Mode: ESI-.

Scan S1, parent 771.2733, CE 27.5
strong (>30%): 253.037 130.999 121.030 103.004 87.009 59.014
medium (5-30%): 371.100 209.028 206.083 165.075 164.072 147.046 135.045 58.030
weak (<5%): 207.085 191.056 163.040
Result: By mass alone: 103.004 C3H3O4-, 87.009 C3H3O3-, 59.014 C2H3O2-, 58.030 C2H4NO-.

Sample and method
Organism listed for the study: Crataegus pinnatifida
Acquired on: Q Exactive
Study: Reference metabolome of Crataegus pinnatifida, several tissues, redundant spectra removed
